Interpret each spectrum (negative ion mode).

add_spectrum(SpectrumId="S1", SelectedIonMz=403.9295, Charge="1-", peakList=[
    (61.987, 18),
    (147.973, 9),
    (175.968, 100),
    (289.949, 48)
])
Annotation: Likely inorganic or metal-containing ion. (p = 0.80). RT 9.9 min. Energy setting: 30.

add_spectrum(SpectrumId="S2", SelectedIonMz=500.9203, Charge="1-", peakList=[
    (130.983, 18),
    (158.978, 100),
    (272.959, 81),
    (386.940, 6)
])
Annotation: Likely inorganic or metal-containing ion. (p = 0.80). RT 9.8 min. Energy setting: 30.

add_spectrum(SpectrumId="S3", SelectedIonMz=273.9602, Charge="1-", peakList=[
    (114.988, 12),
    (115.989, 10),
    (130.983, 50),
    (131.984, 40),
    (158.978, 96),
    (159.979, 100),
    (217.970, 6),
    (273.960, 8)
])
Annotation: Likely inorganic or metal-containing ion. (p = 0.80). RT 9.9 min. Energy setting: 30.

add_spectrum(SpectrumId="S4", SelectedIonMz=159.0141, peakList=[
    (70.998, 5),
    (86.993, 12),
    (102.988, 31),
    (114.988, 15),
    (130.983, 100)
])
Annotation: Reads as magnesium adduct ion (MgC4H7O5-). (p = 0.65) The spectrum may be mixed. RT 9.8 min. Energy setting: 30.

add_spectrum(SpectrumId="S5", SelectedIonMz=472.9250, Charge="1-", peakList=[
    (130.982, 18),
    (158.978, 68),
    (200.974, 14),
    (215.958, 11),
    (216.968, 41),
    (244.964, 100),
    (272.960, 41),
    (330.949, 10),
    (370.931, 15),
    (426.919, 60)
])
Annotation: Likely inorganic or metal-containing ion. (p = 0.80). RT 9.9 min. Energy setting: 30.

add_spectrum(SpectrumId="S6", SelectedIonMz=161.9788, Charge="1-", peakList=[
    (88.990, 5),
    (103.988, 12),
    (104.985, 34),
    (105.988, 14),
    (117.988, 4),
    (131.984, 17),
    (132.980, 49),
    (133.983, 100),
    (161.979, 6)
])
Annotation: Likely inorganic or metal-containing ion. (p = 0.80). RT 9.8 min. Energy setting: 30.

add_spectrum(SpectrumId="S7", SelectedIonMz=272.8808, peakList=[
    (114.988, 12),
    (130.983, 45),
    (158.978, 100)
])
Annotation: Likely inorganic or metal-containing ion. (p = 0.80) The spectrum may be mixed. RT 9.9 min. Energy setting: 30.

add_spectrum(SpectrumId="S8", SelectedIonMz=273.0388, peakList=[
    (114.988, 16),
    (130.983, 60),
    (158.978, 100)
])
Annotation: Likely inorganic or metal-containing ion. (p = 0.80) The spectrum may be mixed. RT 9.9 min. Energy setting: 30.

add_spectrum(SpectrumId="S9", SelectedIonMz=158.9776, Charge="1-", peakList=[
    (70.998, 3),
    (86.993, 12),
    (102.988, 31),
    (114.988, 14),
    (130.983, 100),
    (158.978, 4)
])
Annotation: Reads as magnesium adduct ion (MgC3H3O6-). (p = 0.86). RT 9.9 min. Energy setting: 30.

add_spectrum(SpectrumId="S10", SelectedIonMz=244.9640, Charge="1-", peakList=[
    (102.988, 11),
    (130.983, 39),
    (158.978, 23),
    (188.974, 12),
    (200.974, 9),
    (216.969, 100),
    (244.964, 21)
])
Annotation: Likely inorganic or metal-containing ion. (p = 0.80). RT 9.8 min. Energy setting: 30.

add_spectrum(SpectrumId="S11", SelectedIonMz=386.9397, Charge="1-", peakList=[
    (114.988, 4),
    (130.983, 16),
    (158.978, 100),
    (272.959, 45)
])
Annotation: Likely inorganic or metal-containing ion. (p = 0.80). RT 9.8 min. Energy setting: 30.

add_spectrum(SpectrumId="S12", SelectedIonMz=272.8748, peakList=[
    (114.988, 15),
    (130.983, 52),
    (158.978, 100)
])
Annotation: Likely inorganic or metal-containing ion. (p = 0.80) The spectrum may be mixed. RT 9.9 min. Energy setting: 30.

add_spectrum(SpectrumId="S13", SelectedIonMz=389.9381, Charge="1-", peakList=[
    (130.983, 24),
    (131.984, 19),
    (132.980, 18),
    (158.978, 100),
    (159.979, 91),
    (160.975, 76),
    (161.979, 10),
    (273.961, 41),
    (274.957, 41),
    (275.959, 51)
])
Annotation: Likely inorganic or metal-containing ion. (p = 0.80). RT 9.8 min. Energy setting: 30.

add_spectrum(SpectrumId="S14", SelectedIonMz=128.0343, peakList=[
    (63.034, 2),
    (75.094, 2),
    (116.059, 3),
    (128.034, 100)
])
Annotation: Ion formula C5H6NO3-; adduct and structure open. This scan alone may not settle the call. RT 9.8 min. Energy setting: 30.

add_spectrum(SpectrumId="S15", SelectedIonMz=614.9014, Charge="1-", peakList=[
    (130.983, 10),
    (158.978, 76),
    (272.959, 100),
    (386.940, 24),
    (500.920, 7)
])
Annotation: Likely inorganic or metal-containing ion. (p = 0.80). RT 9.8 min. Energy setting: 30.

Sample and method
Organism: Arabidopsis thaliana
Acquired on: Thermo Q Exactive HF hybrid Orbitrap
Sample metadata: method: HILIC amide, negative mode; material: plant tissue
Dataset: Arabidopsis Nit1 knockout metabolomics
Accession: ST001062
